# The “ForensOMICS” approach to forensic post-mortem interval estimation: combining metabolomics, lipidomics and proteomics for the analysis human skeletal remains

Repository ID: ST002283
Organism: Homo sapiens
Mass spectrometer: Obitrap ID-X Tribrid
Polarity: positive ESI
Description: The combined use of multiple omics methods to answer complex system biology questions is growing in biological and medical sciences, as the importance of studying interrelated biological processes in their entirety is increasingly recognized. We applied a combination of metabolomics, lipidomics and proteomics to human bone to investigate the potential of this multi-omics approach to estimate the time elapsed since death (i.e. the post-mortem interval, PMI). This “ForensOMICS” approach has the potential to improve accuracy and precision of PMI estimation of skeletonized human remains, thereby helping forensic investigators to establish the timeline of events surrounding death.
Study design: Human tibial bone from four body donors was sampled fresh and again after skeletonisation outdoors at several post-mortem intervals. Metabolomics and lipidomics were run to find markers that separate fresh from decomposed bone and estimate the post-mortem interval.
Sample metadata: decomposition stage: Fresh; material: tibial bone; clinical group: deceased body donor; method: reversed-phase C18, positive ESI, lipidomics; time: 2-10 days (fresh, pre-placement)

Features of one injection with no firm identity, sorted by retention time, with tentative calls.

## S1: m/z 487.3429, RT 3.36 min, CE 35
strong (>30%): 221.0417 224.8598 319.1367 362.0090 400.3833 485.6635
Tentative composition C30H47O5+. A better scan would help confirm this. The spectrum may be mixed.

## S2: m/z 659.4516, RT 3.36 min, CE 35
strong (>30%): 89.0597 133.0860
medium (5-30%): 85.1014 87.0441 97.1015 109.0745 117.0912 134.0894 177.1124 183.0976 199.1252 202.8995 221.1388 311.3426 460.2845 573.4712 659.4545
By mass alone: 117.0912 C6H13O2+, 97.1015 C7H13+, 89.0597 C4H9O2+, 87.0441 C4H7O2+, 85.1014 C6H13+. Possible markers: 89.0597 (polyethylene glycol unit). Candidate ion formulas, none certain: C31H69N2O8P2+ (score 0.12, explains 83%).

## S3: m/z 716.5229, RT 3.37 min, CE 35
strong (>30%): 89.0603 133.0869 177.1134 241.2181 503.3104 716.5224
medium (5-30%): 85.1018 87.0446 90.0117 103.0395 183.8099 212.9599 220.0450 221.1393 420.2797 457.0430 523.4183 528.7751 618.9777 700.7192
Tentative composition C39H75NO8P+. The call may need more than this one scan.

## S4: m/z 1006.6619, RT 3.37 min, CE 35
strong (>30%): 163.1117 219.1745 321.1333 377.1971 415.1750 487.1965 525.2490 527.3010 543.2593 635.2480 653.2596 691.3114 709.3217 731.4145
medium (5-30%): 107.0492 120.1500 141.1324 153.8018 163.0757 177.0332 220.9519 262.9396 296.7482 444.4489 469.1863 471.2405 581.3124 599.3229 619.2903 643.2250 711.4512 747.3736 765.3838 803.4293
Assigned ions: 653.2596 C35H41O12+, 321.1333 C17H21O6+, 219.1745 C15H23O+, 163.1117 C11H15O+. Tentative composition C59H92NO12+.

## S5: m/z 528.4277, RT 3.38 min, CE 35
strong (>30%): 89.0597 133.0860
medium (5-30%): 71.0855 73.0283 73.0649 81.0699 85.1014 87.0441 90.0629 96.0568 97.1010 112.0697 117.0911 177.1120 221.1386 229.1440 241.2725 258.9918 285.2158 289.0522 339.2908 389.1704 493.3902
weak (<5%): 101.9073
C30H58NO6+; most likely C30H54O6 as [M+NH4]+. No structure assigned. A better scan would help confirm this. The spectrum may be mixed.

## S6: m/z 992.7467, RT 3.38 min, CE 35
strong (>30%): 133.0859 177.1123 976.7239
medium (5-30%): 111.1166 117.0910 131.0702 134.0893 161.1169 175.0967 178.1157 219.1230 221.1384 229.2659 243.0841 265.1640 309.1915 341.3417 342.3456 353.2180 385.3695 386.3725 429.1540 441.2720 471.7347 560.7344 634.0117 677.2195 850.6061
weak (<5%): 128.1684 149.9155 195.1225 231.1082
Peaks explained: 341.3417 C22H45O2+, 221.1384 C10H21O5+, 177.1123 C8H17O4+, 117.0910 C6H13O2+. [M+NH4]+ of C50H102O17; a weak lead is CCCCCCCCCCCCCCCCCCOCCOCCOCCOCCOCCOCCOCCOCCOCCOCCOCCOCCOCCOCCOCCOCCO or something close to it.
Possible structures for C50H102O17 [M+NH4]+ (probability): CCCCCCCCCCCCCCCCCCOCCOCCOCCOCCOCCOCCOCCOCCOCCOCCOCCOCCOCCOCCOCCOCCO 32% | CC(C)CCCCCCCCCCCCCCCOCCOCCOCCOCCOCCOCCOCCOCCOCCOCCOCCOCCOCCOCCOCCOCCO 5% | CCCCCCCCCCCCCCCCCCCOCC(CO)OCCOCCOCCOCCOCCOCCOCCOCCOCCOCCOCCOCCOCCOCCO (in silico) 3% | something else 60%

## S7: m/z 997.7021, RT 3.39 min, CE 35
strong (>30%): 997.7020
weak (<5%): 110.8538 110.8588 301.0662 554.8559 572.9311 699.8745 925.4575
Composition C50H102NaO17+; not identified further. Another ion of the same compound would help confirm this.

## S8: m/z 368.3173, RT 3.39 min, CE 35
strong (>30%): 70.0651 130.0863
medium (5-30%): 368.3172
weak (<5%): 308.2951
Fragment formulas: 130.0863 C6H12NO2+, 70.0651 C4H8N+. [M+H]+ of C22H41NO3; a weak lead is methyl (2S)-1-hexadecanoylpyrrolidine-2-carboxylate, CCCCCCCCCCCCCCCC(=O)N1CCCC1C(=O)OC or something close to it.
Possible structures for C22H41NO3 [M+H]+ (probability): methyl (2S)-1-hexadecanoylpyrrolidine-2-carboxylate, CCCCCCCCCCCCCCCC(=O)N1CCCC1C(=O)OC 42% | something else 58%

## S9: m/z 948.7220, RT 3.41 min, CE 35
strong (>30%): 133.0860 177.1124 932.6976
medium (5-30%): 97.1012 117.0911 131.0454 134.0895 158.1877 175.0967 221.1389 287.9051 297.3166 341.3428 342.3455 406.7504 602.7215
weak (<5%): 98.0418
[M+NH4]+ of C48H98O16; a weak lead is CCCCCCCCCCCCCCCCCCOCCOCCOCCOCCOCCOCCOCCOCCOCCOCCOCCOCCOCCOCCOCCO or something close to it.
Possible structures for C48H98O16 [M+NH4]+ (probability): CCCCCCCCCCCCCCCCCCOCCOCCOCCOCCOCCOCCOCCOCCOCCOCCOCCOCCOCCOCCOCCO 42% | something else 58%

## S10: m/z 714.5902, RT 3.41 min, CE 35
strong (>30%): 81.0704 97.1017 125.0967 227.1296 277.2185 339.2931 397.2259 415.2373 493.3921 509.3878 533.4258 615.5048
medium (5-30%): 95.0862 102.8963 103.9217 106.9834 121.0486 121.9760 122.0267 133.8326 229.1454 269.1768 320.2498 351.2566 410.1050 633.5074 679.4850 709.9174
By mass alone: 125.0967 C8H13O+, 97.1017 C7H13+, 95.0862 C7H11+, 81.0704 C6H9+.

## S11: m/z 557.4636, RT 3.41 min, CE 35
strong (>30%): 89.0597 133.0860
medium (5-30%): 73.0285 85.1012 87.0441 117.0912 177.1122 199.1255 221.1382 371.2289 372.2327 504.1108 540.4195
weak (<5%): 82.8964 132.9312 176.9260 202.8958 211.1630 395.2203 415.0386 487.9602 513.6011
By mass alone: 117.0912 C6H13O2+, 89.0597 C4H9O2+, 87.0441 C4H7O2+, 85.1012 C6H13+, 73.0285 C3H5O2+. Possible markers: 89.0597 (polyethylene glycol unit).

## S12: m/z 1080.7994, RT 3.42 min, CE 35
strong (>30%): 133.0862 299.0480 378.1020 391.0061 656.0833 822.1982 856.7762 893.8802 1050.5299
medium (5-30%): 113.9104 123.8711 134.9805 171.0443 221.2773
Tentative composition C54H114NO19+. A better scan would help confirm this.

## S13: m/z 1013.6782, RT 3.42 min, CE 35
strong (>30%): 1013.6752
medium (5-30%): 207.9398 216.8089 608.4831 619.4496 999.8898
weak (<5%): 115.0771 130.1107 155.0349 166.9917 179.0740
Tentative composition C50H102KO17+. Another ion of the same compound would help confirm this.

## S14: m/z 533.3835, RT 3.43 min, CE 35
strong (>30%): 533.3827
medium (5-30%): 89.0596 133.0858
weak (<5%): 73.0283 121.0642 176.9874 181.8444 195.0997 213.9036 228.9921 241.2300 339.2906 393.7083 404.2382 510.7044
Tentative composition C30H54NaO6+.

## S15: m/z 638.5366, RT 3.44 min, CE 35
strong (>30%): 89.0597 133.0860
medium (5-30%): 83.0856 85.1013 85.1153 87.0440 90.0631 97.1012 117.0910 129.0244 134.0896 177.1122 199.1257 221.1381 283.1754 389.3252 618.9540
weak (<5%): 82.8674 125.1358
Peaks explained: 389.3252 C22H45O5+, 117.0910 C6H13O2+, 97.1012 C7H13+, 87.0440 C4H7O2+, 85.1013 C6H13+, 83.0856 C6H11+. Tentative composition C38H72NO6+. The spectrum may be mixed.

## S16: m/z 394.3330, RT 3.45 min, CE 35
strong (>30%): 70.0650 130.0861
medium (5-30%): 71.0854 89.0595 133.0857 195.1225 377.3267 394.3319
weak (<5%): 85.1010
Tentative composition C24H44NO3+. A better scan would help confirm this.
